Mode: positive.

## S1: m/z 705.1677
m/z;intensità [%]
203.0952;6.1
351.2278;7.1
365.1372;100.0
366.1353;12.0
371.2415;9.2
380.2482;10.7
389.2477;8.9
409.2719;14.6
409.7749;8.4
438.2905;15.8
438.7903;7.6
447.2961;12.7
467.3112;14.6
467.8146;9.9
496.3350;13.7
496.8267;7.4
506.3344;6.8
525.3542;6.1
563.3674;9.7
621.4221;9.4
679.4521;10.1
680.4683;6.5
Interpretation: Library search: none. No formula scored well. Observed at 11.6 min.

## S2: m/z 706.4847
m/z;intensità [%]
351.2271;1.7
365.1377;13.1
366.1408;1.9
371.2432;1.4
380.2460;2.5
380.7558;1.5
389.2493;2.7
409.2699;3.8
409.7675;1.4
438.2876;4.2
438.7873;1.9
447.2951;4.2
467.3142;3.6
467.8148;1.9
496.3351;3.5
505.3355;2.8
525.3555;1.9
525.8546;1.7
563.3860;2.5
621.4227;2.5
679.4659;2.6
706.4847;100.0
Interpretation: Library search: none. Candidate ion formulas, none certain: C40H69NO7P+ 0.25; C47H64NO4+ 0.08. Observed at 11.7 min.

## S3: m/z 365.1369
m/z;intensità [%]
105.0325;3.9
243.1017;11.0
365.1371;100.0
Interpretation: Tentative composition C20H22NaO5+. Estimated probability 0.63. Observed at 11.9 min.
Ranked candidates for C20H22O5 [M+Na]+: 0.29 Di(propylene glycol) dibenzoate, CC(COCC(C)OC(=O)c1ccccc1)OC(=O)c1ccccc1 | 0.09 2-(2-benzoyloxypropoxy)propyl benzoate, CC(COC(=O)c1ccccc1)OCC(C)OC(=O)c1ccccc1 | 0.06 3-(3-benzoyloxypropoxy)propyl benzoate, O=C(OCCCOCCCOC(=O)c1ccccc1)c1ccccc1 | 0.05 [2-(benzoyloxymethyl)-2-(hydroxymethyl)butyl] benzoate, CCC(CO)(COC(=O)c1ccccc1)COC(=O)c1ccccc1 | 0.51 none of these

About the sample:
Organism or sample type: Homo sapiens
Acquired on: maXis
Preparation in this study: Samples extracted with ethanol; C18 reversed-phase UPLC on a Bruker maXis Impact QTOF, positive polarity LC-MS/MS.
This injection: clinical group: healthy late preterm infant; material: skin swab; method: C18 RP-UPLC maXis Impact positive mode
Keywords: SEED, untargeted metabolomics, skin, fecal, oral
